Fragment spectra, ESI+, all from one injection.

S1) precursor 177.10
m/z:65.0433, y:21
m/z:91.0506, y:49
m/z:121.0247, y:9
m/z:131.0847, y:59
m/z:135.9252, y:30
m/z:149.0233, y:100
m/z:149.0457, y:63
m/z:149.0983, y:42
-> Likely inorganic or metal-containing ion. This scan alone may not settle the call. RT = 584 s

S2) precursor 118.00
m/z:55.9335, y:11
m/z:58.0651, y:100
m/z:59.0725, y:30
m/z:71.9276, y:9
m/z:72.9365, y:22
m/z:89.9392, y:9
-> Likely inorganic or metal-containing ion. This scan alone may not settle the call. RT = 584 s

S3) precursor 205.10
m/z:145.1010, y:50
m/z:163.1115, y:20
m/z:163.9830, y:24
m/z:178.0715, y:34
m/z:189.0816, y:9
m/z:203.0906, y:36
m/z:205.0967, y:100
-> Likely inorganic or metal-containing ion. This scan alone may not settle the call. RT = 584 s

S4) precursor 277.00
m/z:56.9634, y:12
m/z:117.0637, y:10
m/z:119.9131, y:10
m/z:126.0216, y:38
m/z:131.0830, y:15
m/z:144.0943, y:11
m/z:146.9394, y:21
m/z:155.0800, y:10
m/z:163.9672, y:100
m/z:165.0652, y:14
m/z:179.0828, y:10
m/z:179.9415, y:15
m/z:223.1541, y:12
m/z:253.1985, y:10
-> Likely inorganic or metal-containing ion. This scan alone may not settle the call. RT = 584 s

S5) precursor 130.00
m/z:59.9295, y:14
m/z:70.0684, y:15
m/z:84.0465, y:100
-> Likely inorganic or metal-containing ion. This scan alone may not settle the call. RT = 585 s

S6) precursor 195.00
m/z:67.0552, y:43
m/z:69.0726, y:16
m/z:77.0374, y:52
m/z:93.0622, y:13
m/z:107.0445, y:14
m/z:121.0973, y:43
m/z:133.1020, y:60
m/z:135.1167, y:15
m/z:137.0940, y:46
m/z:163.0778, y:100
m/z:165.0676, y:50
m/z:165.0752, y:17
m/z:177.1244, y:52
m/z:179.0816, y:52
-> No formula scored well. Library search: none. RT = 585 s

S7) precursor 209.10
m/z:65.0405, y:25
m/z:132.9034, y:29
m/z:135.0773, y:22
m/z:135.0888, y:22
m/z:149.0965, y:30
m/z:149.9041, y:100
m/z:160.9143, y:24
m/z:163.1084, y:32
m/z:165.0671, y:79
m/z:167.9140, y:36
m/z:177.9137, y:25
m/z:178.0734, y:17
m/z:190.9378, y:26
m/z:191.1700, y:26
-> Likely inorganic or metal-containing ion. This scan alone may not settle the call. RT = 585 s

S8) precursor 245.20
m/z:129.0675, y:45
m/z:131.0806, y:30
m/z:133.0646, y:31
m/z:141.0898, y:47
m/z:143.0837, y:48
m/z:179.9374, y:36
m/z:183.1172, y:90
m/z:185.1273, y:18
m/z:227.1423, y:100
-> Likely inorganic or metal-containing ion. This scan alone may not settle the call. RT = 585 s

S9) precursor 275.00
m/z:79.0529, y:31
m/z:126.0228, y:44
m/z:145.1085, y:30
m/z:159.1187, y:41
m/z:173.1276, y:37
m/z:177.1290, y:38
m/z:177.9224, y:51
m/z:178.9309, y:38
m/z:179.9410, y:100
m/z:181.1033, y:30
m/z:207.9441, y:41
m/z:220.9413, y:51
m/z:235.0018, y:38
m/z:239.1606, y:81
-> No formula scored well. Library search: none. RT = 585 s

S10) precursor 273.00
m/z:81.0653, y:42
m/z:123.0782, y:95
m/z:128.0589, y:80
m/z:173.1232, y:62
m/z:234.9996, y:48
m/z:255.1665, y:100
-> Likely inorganic or metal-containing ion. This scan alone may not settle the call. RT = 585 s

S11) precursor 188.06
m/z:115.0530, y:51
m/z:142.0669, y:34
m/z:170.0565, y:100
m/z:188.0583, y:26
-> Likely inorganic or metal-containing ion. This scan alone may not settle the call. RT = 586 s

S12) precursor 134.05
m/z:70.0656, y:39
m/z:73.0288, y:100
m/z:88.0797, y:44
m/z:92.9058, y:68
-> Likely inorganic or metal-containing ion. This scan alone may not settle the call. RT = 586 s

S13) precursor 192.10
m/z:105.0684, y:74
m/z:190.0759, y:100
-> Likely inorganic or metal-containing ion. This scan alone may not settle the call. RT = 586 s

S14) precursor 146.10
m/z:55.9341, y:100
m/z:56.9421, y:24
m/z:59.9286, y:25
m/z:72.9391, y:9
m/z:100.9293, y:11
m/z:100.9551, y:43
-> Likely inorganic or metal-containing ion. RT = 586 s

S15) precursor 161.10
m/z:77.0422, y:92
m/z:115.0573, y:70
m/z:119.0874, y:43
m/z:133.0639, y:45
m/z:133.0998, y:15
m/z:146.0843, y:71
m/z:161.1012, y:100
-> Likely inorganic or metal-containing ion. This scan alone may not settle the call. RT = 587 s

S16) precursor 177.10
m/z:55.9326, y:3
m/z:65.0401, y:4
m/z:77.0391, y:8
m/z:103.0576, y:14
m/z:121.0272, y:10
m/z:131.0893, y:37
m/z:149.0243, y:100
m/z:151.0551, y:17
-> Likely inorganic or metal-containing ion. This scan alone may not settle the call. RT = 587 s

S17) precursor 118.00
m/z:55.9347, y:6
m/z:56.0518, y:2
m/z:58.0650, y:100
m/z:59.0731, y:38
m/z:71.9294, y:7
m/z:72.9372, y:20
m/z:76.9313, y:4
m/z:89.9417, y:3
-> Likely inorganic or metal-containing ion. This scan alone may not settle the call. RT = 587 s

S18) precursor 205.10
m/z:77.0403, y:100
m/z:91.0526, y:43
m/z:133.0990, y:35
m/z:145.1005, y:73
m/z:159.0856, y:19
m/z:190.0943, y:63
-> Likely inorganic or metal-containing ion. This scan alone may not settle the call. RT = 587 s

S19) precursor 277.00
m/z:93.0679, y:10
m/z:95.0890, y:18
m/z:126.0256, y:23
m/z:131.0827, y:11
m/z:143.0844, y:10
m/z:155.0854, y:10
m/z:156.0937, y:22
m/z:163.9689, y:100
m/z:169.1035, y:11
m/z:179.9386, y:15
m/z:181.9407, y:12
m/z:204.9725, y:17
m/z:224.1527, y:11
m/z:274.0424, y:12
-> Likely inorganic or metal-containing ion. This scan alone may not settle the call. RT = 587 s

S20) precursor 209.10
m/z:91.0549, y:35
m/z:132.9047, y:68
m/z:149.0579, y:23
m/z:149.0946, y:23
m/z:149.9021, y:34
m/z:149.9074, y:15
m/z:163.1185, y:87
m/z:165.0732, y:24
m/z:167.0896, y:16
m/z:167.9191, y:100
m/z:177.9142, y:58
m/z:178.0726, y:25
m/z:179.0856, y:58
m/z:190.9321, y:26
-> Likely inorganic or metal-containing ion. This scan alone may not settle the call. RT = 587 s

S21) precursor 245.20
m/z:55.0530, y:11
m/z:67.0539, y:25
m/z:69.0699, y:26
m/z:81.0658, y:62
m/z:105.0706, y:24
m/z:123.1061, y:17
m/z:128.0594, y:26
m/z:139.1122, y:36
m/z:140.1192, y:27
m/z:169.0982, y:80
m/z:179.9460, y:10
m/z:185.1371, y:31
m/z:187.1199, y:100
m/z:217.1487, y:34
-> Likely inorganic or metal-containing ion. This scan alone may not settle the call. RT = 588 s

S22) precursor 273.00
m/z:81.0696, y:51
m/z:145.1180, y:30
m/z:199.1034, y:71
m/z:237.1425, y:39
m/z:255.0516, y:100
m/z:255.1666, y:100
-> Likely inorganic or metal-containing ion. This scan alone may not settle the call. RT = 588 s

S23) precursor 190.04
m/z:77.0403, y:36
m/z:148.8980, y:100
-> Likely inorganic or metal-containing ion. This scan alone may not settle the call. RT = 588 s

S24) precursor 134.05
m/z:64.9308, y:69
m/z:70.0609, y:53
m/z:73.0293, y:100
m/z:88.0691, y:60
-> Likely inorganic or metal-containing ion. This scan alone may not settle the call. RT = 589 s

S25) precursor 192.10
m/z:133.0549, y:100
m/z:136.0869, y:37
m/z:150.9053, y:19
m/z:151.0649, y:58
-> Likely inorganic or metal-containing ion. This scan alone may not settle the call. RT = 589 s

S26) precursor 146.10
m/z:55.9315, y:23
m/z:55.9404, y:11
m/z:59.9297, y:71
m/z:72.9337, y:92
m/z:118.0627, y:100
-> Likely inorganic or metal-containing ion. This scan alone may not settle the call. RT = 589 s

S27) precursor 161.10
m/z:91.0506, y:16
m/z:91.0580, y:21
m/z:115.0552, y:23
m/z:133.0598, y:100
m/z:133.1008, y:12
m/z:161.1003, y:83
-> Likely inorganic or metal-containing ion. This scan alone may not settle the call. RT = 589 s

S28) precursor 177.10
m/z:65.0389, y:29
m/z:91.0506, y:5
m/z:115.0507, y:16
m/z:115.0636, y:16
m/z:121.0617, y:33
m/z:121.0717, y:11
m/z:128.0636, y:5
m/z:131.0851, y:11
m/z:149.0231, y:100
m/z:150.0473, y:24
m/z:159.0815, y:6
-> Likely inorganic or metal-containing ion. This scan alone may not settle the call. RT = 589 s

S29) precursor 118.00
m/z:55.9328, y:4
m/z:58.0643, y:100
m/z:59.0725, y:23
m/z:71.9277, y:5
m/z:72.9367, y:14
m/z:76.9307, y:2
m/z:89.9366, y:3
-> Likely inorganic or metal-containing ion. This scan alone may not settle the call. RT = 589 s

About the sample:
Sample origin: Mus musculus
Mass spectrometer: ABI Sciex 5600 TripleTOF
Material: serum
Genotype: Ahr heterozygous (Ahr+/-)
Treatment: none (chow diet)
Run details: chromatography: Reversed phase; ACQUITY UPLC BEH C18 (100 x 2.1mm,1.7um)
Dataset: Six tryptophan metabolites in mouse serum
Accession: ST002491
